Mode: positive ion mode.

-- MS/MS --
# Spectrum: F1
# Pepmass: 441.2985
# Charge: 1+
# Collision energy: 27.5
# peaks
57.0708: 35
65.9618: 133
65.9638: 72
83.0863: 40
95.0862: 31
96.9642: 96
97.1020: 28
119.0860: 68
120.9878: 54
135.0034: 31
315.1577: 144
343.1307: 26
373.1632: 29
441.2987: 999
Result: Likely Diisononyl phthalate, CC(C)CCCCCCOC(=O)c1ccccc1C(=O)OCCCCCCC(C)C or a close isomer (C26H42O4, [M+Na]+). tR 20.0 min.

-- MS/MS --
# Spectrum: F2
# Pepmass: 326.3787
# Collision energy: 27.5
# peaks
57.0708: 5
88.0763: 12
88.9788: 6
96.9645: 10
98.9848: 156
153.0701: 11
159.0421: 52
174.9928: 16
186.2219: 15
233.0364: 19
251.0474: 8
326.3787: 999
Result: Best ion formula, uncertain: C22H48N+. tR 20.0 min.

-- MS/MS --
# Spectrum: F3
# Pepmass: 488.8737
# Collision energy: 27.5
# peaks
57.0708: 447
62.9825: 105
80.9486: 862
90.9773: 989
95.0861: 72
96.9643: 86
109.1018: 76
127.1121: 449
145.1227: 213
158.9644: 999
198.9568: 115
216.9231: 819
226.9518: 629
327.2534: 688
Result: Likely inorganic or metal-containing ion. Confidence 0.80. tR 20.0 min.

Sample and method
Sample origin: Homo sapiens
MS platform: Thermo Q Exactive Orbitrap
Preparation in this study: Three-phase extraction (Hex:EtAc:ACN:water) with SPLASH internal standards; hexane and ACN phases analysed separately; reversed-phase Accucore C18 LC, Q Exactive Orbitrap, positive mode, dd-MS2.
Clinical group: healthy
Material: adipose tissue
Extract: acetonitrile phase (polar lipids)
Sample: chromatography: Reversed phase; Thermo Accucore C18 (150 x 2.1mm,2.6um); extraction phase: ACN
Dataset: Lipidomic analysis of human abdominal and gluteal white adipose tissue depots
